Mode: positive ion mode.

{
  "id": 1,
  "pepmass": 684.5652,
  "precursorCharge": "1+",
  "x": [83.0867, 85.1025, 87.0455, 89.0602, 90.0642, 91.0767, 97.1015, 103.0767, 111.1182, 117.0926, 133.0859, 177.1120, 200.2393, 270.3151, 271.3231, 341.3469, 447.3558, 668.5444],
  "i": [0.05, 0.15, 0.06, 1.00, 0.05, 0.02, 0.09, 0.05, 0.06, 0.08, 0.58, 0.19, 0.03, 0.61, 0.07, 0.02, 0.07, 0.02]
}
Fragments with one fitting formula: 133.0859 C6H13O3+, 97.1015 C7H13+, 89.0602 C4H9O2+. RT = 551 s

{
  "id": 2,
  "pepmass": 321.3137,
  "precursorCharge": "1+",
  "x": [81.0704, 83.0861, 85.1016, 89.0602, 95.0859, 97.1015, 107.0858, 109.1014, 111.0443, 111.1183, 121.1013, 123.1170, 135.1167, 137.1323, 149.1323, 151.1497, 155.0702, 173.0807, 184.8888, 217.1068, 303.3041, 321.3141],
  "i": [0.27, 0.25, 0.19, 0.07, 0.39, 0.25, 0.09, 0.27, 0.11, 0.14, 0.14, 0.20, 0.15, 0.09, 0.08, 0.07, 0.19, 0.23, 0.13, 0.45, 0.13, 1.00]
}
Composition C22H41O+; not identified further. RT = 551 s.
Peak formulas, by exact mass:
  81.0704: C6H9+
  83.0861: C6H11+
  85.1016: C6H13+
  95.0859: C7H11+
  97.1015: C7H13+
  107.0858: C8H11+
  109.1014: C8H13+
  121.1013: C9H13+
  135.1167: C10H15+
  137.1323: C10H17+
  149.1323: C11H17+
  303.3041: C22H39+ (loss of H2O)
  321.3141: precursor

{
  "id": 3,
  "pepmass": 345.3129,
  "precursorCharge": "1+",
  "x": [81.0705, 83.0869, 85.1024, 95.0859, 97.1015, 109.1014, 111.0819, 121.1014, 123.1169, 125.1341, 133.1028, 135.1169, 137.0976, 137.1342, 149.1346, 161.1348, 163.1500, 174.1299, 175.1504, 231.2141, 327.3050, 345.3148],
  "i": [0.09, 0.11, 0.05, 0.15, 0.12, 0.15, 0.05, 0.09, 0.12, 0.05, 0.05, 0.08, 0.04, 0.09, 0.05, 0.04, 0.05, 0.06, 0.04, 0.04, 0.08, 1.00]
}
Fragments with one fitting formula: 135.1169 C10H15+, 121.1014 C9H13+, 109.1014 C8H13+, 97.1015 C7H13+, 95.0859 C7H11+, 81.0705 C6H9+. RT = 552 s

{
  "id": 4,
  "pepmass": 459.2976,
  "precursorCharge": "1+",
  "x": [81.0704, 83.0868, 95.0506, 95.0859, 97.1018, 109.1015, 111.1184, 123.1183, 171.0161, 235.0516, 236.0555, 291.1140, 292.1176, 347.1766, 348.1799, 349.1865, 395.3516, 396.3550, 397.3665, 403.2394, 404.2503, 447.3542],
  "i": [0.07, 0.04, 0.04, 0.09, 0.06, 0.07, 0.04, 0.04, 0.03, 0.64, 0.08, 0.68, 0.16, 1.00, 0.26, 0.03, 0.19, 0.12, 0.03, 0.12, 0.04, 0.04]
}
Fragments with one fitting formula: 109.1015 C8H13+, 97.1018 C7H13+, 95.0859 C7H11+, 81.0704 C6H9+. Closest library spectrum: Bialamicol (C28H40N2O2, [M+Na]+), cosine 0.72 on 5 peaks; too weak to name it. RT = 552 s

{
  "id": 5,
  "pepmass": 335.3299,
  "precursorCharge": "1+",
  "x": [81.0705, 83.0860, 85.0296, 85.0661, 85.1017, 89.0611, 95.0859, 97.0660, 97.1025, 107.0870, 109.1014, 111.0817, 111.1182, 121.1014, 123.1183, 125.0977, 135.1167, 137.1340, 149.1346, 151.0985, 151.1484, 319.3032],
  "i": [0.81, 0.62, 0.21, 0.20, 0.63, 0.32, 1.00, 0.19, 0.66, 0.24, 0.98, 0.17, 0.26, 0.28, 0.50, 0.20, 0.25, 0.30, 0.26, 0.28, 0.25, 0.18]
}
Fragments with one fitting formula: 151.1484 C11H19+, 135.1167 C10H15+, 121.1014 C9H13+, 109.1014 C8H13+, 95.0859 C7H11+, 85.1017 C6H13+, 83.0860 C6H11+, 81.0705 C6H9+. Candidate ion formulas, none certain: C23H43O+ 0.48. RT = 553 s

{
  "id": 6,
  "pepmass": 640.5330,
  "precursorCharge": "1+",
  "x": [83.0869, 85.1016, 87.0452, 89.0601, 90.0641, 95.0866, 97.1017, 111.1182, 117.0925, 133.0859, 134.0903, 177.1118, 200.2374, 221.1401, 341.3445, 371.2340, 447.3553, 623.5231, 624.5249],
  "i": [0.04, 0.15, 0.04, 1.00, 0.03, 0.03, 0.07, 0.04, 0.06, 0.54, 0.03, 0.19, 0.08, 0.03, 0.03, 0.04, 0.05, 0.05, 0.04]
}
Tentatively CCCCCCCCCCCCCCCCCCOCCOCCOCCOCCOCCOCCOCCOCCO or a related isomer (C34H70O9, [M+NH4]+). Likely class: Organooxygen compounds. RT = 553 s.
Peak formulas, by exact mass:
  85.1016: C6H13+
  97.1017: C7H13+
  200.2374: C13H30N+
Candidates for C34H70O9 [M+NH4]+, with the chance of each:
  CCCCCCCCCCCCCCCCCCOCCOCCOCCOCCOCCOCCOCCOCCO 0.62
  other 0.38

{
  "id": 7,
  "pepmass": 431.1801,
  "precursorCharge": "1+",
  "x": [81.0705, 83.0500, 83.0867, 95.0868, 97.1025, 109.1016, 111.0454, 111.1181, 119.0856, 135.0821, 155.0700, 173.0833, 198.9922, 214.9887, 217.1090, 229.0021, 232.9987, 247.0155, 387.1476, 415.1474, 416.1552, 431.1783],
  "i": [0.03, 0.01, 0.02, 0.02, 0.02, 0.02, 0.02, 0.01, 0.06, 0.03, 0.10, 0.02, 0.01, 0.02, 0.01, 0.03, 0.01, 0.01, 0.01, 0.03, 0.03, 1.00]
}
Fragments with one fitting formula: 119.0856 C9H11+, 109.1016 C8H13+, 81.0705 C6H9+. RT = 555 s

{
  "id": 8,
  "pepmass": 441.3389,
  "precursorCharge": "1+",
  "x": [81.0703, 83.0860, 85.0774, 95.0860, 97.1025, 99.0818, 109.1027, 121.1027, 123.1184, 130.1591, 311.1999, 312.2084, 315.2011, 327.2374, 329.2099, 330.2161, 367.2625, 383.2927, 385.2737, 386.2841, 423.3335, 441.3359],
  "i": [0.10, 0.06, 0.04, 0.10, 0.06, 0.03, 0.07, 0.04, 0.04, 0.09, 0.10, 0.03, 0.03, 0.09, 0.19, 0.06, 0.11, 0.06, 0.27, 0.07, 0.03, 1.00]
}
Fragments with one fitting formula: 130.1591 C8H20N+, 95.0860 C7H11+, 83.0860 C6H11+, 81.0703 C6H9+. RT = 555 s

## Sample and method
MS platform: Q Exactive
Study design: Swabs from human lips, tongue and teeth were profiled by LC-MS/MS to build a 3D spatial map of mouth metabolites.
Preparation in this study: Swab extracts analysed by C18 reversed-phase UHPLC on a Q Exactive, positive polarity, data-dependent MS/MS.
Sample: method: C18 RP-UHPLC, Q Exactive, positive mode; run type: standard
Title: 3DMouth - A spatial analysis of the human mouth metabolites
